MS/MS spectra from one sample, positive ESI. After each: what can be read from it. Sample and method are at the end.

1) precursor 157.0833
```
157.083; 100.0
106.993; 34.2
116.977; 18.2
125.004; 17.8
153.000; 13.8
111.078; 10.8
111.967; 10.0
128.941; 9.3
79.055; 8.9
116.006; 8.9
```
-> Tentative composition C6H14NaO3+. The call may need more than this one scan. It comes off at 0.7 min.

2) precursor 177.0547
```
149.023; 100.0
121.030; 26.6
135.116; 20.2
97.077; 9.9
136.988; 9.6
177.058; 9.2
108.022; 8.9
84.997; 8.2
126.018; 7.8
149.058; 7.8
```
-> C10H9O3+; most likely C10H8O3 as [M+H]+. No structure assigned. (p = 0.79). It comes off at 3.9 min.
Annotated peaks: 149.058 = C9H9O2+ (loss of CO); 149.023 = C8H5O3+ (loss of C2H4)
Structure candidates for C10H8O3 [M+H]+, most likely first: 0.13 spiro[2H-chromene-3,2'-oxirane]-4-one, O=C1c2ccccc2OCC12CO2; 0.12 spiro[1,3-benzodioxine-2,1'-cyclopropane]-4-one, O=C1OC2(CC2)Oc2ccccc21; 0.05 2,3-dihydrofuro[2,3-g][1,4]benzodioxine, c1cc2cc3c(cc2o1)OCCO3; 0.70 none of these

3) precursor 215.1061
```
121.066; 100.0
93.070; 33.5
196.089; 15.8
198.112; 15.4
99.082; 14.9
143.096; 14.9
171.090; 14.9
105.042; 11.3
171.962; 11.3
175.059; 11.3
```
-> C14H15O2+; most likely C14H14O2 as [M+H]+. No structure assigned. (p = 0.86). It comes off at 4.4 min.
Annotated peaks: 196.089 = C14H12O+•; 121.066 = C8H9O+ (loss of C6H6O); 93.070 = C7H9+

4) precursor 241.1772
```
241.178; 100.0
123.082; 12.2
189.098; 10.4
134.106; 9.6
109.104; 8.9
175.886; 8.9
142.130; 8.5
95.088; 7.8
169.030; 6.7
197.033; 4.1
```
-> Tentative composition C12H26NaO3+. It comes off at 4.1 min.

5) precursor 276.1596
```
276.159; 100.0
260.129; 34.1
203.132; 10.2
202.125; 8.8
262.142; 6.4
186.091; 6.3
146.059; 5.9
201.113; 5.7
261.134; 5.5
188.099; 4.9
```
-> C16H22NO3+; most likely C16H21NO3 as [M+H]+. No structure assigned. (p = 0.81). It comes off at 4.4 min.
Annotated peaks: 276.159 = C16H22NO3+ (precursor); 262.142 = C15H20NO3+ (loss of CH2); 260.129 = C15H18NO3+ (loss of CH4); 201.113 = C13H15NO+•; 186.091 = C12H12NO+ (loss of C4H10O2); 146.059 = C9H8NO+

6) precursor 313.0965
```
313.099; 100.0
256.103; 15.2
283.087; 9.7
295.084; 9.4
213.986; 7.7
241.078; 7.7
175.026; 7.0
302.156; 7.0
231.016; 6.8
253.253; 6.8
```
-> Mass differences fit H2O to 295.084, CH2O to 283.087. Formula: undetermined. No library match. It comes off at 3.3 min.

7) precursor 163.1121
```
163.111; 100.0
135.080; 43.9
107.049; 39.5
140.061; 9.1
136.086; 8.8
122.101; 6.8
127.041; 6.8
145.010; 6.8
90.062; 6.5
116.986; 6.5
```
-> C11H15O+; most likely C11H14O as [M+H]+. No structure assigned. A better scan would help confirm this. (p = 0.74). It comes off at 3.2 min.
Annotated peaks: 163.111 = C11H15O+ (precursor); 135.080 = C9H11O+ (loss of C2H4); 107.049 = C7H7O+ (loss of C4H8)

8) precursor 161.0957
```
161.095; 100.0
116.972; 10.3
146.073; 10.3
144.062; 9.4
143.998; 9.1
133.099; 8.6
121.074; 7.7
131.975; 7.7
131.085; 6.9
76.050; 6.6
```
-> Tentative composition C11H13O+. It comes off at 4.4 min.

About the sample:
Instrument: maXis
Run type: blank
Method: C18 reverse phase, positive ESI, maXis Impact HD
Project: HMP cultures full set
